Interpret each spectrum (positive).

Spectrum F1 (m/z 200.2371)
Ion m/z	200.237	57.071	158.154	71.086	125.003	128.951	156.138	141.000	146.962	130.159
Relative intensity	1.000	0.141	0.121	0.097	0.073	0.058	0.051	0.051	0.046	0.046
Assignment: Ion formula C13H30N+; adduct and structure open. Retention 607 s.

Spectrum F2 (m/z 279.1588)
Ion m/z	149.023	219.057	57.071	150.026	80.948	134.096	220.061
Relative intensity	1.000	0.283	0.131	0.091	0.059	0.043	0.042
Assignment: Ion C16H23O4+, likely [M+H]+ of C16H22O4; structure open. Likely class: Benzene and substituted derivatives. This scan alone may not settle the call. Retention 602 s.
Peak formulas, by exact mass: 57.071: C4H9+; 149.023: C8H5O3+

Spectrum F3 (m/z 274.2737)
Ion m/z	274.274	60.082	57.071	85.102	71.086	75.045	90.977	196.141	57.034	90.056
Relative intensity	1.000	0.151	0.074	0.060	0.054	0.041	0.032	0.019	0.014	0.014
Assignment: Tentative composition C16H36NO2+. The call may need more than this one scan. Retention 607 s.
Peak formulas, by exact mass: 57.034: C3H5O+; 57.071: C4H9+; 60.082: C3H10N+; 71.086: C5H11+; 75.045: C3H7O2+; 85.102: C6H13+; 90.056: C3H8NO2+; 274.274: C16H36NO2+ precursor

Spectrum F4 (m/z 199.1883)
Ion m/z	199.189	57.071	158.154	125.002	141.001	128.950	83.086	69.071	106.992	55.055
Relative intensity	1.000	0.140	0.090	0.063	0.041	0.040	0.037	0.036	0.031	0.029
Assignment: Ion formula C12H24NO+; adduct and structure open. The selected precursor is its M+1 isotope peak. Retention 616 s.

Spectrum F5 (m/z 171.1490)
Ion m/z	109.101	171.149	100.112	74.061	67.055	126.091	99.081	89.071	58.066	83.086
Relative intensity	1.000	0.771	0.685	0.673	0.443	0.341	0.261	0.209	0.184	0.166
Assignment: Ion C9H19N2O+, likely [M+H]+ of C9H18N2O; structure open. Retention 608 s.
Peak formulas, by exact mass: 58.066: C3H8N+; 67.055: C5H7+; 74.061: C3H8NO+ (loss of C6H11N); 83.086: C6H11+ (loss of C3H8N2O); 89.071: C3H9N2O+ (loss of C6H10); 99.081: C6H11O+ (loss of C3H8N2); 100.112: C6H14N+ (loss of C3H5NO); 109.101: C8H13+ (loss of CH6N2O); 126.091: C7H12NO+ (loss of C2H7N); 171.149: C9H19N2O+ precursor

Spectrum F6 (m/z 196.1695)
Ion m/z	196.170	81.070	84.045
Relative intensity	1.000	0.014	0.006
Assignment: Ion formula C12H22NO+; adduct and structure open. Retention 618 s.
Structure candidates for C12H21NO [M+H]+, most likely first: N-prop-2-ynylnonanamide, C#CCNC(=O)CCCCCCCC (0.07); CCCCCC=CCC1CCC(=O)N1 (in silico) (0.03); none of these (0.90)
Peak formulas, by exact mass: 81.070: C6H9+; 84.045: C4H6NO+; 196.170: C12H22NO+ precursor

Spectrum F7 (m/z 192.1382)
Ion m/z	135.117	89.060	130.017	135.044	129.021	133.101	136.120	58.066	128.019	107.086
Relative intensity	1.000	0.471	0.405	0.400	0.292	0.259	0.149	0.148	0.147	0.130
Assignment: Fragments with one fitting formula: 135.117 C10H15+, 133.101 C10H13+, 107.086 C8H11+. Retention 609 s.

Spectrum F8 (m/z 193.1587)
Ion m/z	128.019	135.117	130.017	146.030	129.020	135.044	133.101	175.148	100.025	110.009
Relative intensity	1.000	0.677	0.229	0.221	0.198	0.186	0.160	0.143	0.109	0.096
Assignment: Tentative composition C13H21O+. Much of the strong signal is not assigned to this ion. Retention 609 s.

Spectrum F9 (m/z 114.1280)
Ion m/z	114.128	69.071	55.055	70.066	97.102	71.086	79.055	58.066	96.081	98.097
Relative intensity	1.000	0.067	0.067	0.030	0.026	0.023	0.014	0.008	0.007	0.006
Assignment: Tentative composition C7H16N+. The call may need more than this one scan. Retention 618 s.
Peak formulas, by exact mass: 55.055: C4H7+ (loss of C3H9N); 58.066: C3H8N+ (loss of C4H8); 69.071: C5H9+ (loss of C2H7N); 70.066: C4H8N+ (loss of C3H8); 71.086: C5H11+ (loss of C2H5N); 97.102: C7H13+ (loss of NH3); 98.097: C6H12N+ (loss of CH4); 114.128: C7H16N+ precursor

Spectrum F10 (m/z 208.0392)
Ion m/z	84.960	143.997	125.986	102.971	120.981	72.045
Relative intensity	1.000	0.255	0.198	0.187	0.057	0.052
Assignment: Likely calcium adduct ion: CaC7H10N3O2+. Retention 620 s.

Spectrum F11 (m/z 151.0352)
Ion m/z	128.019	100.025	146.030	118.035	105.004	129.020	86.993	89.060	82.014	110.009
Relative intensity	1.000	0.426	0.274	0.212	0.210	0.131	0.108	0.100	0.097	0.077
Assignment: Likely magnesium adduct ion: MgC5H7N2O2+. Retention 601 s.

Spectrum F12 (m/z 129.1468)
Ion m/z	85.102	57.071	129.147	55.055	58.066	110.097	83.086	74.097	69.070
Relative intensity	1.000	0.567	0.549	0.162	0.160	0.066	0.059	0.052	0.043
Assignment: Not annotated. Retention 602 s.

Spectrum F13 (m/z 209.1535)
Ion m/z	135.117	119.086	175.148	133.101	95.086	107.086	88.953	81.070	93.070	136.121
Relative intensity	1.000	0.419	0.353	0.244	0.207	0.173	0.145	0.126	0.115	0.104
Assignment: Ion C13H21O2+, likely [M+H]+ of C13H20O2; structure open. Retention 626 s.
Peak formulas, by exact mass: 81.070: C6H9+; 93.070: C7H9+; 95.086: C7H11+; 107.086: C8H11+; 119.086: C9H11+ (loss of C4H10O2); 133.101: C10H13+ (loss of C3H8O2); 135.117: C10H15+ (loss of C3H6O2)

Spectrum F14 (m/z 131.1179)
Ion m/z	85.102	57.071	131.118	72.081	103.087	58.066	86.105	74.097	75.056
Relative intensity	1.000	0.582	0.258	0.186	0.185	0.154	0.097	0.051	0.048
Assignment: Ion C6H15N2O+, likely [M+H]+ of C6H14N2O; structure open. Retention 600 s.
Structure candidates for C6H14N2O [M+H]+, most likely first: N-butyl-N-ethylnitrous amide, CCCCN(CC)N=O (0.31); none of these (0.69)
Peak formulas, by exact mass: 57.071: C4H9+ (loss of C2H6N2O); 58.066: C3H8N+ (loss of C3H7NO); 72.081: C4H10N+ (loss of C2H5NO); 74.097: C4H12N+ (loss of C2H3NO); 75.056: C2H7N2O+ (loss of C4H8); 103.087: C4H11N2O+ (loss of C2H4); 131.118: C6H15N2O+ precursor

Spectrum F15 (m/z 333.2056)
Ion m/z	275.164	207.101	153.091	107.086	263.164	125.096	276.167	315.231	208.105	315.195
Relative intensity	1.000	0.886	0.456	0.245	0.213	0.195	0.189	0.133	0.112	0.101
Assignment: [M+H]+ of C20H28O4; a weak lead is Cannabichromanon, CCCCCc1cc(O)c2c(c1)OC(C)(C)C(CCC(C)=O)C2=O or something close to it. Likely class: Benzopyrans. Retention 604 s.
Structure candidates for C20H28O4 [M+H]+, most likely first: Cannabichromanon, CCCCCc1cc(O)c2c(c1)OC(C)(C)C(CCC(C)=O)C2=O (0.47); none of these (0.53)
Peak formulas, by exact mass: 107.086: C8H11+; 125.096: C8H13O+; 153.091: C9H13O2+; 207.101: C12H15O3+; 263.164: C16H23O3+ (loss of C4H6O); 275.164: C17H23O3+ (loss of C3H6O); 315.195: C20H27O3+ (loss of H2O)

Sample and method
Species named by the depositors: Water
Sample: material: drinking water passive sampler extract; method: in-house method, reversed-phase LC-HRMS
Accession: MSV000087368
